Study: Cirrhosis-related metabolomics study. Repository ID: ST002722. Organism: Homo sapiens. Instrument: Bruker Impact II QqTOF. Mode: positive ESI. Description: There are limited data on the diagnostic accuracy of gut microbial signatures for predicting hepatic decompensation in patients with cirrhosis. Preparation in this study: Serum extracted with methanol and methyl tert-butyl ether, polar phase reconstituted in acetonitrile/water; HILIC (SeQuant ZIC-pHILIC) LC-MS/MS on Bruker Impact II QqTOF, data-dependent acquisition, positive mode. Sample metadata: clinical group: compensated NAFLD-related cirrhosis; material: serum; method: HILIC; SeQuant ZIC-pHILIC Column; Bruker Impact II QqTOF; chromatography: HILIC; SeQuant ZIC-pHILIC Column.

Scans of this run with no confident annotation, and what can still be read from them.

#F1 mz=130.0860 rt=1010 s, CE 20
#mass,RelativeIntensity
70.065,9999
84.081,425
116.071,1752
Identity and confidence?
C6H12NO2+; most likely C6H11NO2 as [M+H]+. No structure assigned. Confidence 0.72.
Ranked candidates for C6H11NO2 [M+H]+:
- O=C(O)CC1CCCN1: 0.06
- Methyl D-prolinate, COC(=O)C1CCCN1: 0.04
- methyl 2-imino-3-methylbutanoate, COC(=O)C(=N)C(C)C: 0.03
- other: 0.87
Peak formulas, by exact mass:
- 70.065: C4H8N+ loss of C2H4O2
- 84.081: C5H10N+ loss of CH2O2
- 116.071: C5H10NO2+ loss of CH2

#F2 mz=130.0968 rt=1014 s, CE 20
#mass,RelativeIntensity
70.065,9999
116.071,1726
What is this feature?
The ion is C5H12N3O+. May be an in-source fragment. Confidence 1.00.
Peak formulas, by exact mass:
- 70.065: C4H8N+ loss of CH4N2O

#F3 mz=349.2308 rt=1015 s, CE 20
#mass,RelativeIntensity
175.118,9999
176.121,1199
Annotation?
Likely Arginine, NC(N)=NCCCC(N)C(=O)O (C6H14N4O2, [2M+H]+). Likely class: Carboxylic acids and derivatives. This ion alone may not settle the call. Confidence 0.72.
Peak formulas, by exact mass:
- 175.118: C6H15N4O2+ loss of C6H14N4O2

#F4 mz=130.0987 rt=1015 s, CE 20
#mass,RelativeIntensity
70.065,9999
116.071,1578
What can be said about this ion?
The ion is C5H12N3O+. May be an in-source fragment. Confidence 1.00.
Peak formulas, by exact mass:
- 70.065: C4H8N+ loss of CH4N2O

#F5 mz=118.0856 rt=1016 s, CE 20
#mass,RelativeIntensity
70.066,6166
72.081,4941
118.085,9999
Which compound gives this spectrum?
Best ion formula, uncertain: C5H12NO2+. This scan alone may not settle the call. Confidence 0.89.
Peak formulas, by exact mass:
- 70.066: C4H8N+ loss of CH4O2
- 72.081: C4H10N+ loss of CH2O2
- 118.085: precursor

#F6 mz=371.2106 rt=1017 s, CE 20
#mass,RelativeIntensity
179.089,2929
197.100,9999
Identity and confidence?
The ion is C12H28N8NaO4+. Likely class: Carboxylic acids and derivatives. Confidence 0.98.

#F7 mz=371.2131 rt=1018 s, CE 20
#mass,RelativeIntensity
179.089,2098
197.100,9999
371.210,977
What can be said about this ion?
The ion is C12H28N8NaO4+. Likely class: Carboxylic acids and derivatives. Confidence 0.98.

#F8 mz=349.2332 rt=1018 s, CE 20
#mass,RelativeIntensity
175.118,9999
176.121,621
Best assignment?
Tentatively Arginine, NC(N)=NCCCC(N)C(=O)O or a related isomer (C6H14N4O2, [2M+H]+). This ion alone may not settle the call. Confidence 0.54.
Peak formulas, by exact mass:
- 175.118: C6H15N4O2+ loss of C6H14N4O2

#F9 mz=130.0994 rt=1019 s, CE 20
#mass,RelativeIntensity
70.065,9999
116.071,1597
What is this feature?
The ion is C5H12N3O+. Confidence 1.00.
Peak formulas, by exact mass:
- 70.065: C4H8N+ loss of CH4N2O

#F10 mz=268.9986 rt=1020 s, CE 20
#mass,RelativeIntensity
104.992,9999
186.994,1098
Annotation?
Reads as salt cluster ion (C6H9O6Na4+). Confidence 0.97.

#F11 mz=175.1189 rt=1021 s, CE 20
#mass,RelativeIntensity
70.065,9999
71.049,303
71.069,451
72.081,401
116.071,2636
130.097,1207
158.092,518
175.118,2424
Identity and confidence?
Tentatively Arginine, NC(N)=NCCCC(N)C(=O)O or a related isomer (C6H14N4O2, [M+H]+). Likely class: Carboxylic acids and derivatives. Confidence 0.67.
Ranked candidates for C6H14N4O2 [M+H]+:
- Arginine, NC(N)=NCCCC(N)C(=O)O: 0.34
- other: 0.66
Peak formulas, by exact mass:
- 70.065: C4H8N+ loss of C2H7N3O2
- 72.081: C4H10N+ loss of C2H5N3O2
- 116.071: C5H10NO2+ loss of CH5N3
- 130.097: C5H12N3O+ loss of CH3NO
- 158.092: C6H12N3O2+ loss of NH3
- 175.118: precursor

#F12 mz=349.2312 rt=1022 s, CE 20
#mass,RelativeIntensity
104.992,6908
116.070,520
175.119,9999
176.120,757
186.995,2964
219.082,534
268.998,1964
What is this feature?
Tentatively Arginine, NC(N)=NCCCC(N)C(=O)O or a related isomer (C6H14N4O2, [2M+H]+). This ion alone may not settle the call. Confidence 0.61.
Peak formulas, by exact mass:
- 116.070: C5H10NO2+
- 175.119: C6H15N4O2+ loss of C6H14N4O2

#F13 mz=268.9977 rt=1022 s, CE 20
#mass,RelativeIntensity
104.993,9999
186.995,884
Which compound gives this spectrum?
Reads as salt cluster ion (C6H9O6Na4+). Confidence 0.97.

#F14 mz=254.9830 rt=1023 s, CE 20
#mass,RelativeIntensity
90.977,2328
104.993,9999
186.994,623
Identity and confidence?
Reads as salt cluster ion (C5H7O6Na4+). Confidence 0.97.

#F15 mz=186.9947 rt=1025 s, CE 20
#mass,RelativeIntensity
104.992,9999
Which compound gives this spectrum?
Reads as salt cluster ion (C4H6O4Na3+). This scan alone may not settle the call. Confidence 0.95.

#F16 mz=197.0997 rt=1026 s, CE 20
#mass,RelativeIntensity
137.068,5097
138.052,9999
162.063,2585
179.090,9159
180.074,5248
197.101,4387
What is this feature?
Likely Arginine, NC(N)=NCCCC(N)C(=O)O (C6H14N4O2, [M+Na]+). Likely class: Carboxylic acids and derivatives. Confidence 0.78.
Ranked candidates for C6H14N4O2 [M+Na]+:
- Arginine, NC(N)=NCCCC(N)C(=O)O: 0.78
- other: 0.22
Peak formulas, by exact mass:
- 137.068: C5H10N2NaO+ loss of CH4N2O
- 138.052: C5H9NNaO2+ loss of CH5N3
- 179.090: C6H12N4NaO+ loss of H2O
- 180.074: C6H11N3NaO2+ loss of NH3
- 197.101: precursor

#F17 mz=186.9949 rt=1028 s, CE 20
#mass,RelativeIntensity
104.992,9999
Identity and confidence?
Reads as salt cluster ion (C4H6O4Na3+). This scan alone may not settle the call. Confidence 0.95.

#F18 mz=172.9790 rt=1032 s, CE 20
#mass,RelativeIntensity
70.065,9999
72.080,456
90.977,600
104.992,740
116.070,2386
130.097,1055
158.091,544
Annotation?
Reads as salt cluster ion (C3H4O4Na3+). This scan alone may not settle the call. Confidence 0.95.

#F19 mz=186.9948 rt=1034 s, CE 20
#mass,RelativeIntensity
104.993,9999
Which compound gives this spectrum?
Reads as salt cluster ion (C4H6O4Na3+). This scan alone may not settle the call. Confidence 0.95.

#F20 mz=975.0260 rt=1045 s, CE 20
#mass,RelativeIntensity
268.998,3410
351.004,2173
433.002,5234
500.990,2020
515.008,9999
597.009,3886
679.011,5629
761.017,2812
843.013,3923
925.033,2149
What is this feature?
Reads as salt cluster ion (C22H35O25Na12+). Confidence 0.75. The spectrum may be mixed.

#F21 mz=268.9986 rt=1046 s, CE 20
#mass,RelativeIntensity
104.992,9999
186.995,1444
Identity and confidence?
Reads as salt cluster ion (C6H9O6Na4+). Confidence 0.97.

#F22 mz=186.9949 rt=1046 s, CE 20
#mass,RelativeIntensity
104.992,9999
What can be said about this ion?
Reads as salt cluster ion (C4H6O4Na3+). This scan alone may not settle the call. Confidence 0.95.

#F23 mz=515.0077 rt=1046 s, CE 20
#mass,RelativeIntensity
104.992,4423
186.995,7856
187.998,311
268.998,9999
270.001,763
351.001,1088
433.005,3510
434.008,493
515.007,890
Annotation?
Reads as salt cluster ion (C12H18O12Na7+). This scan alone may not settle the call. Confidence 0.90.

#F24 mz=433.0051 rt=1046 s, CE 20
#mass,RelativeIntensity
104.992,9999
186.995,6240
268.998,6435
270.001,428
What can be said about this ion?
Reads as salt cluster ion (C10H15O10Na6+). Confidence 0.87.

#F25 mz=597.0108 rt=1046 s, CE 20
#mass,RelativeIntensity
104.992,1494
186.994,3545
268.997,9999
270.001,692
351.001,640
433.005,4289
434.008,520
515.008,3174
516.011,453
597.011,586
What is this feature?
Reads as salt cluster ion (C14H21O14Na8+). Confidence 0.87.
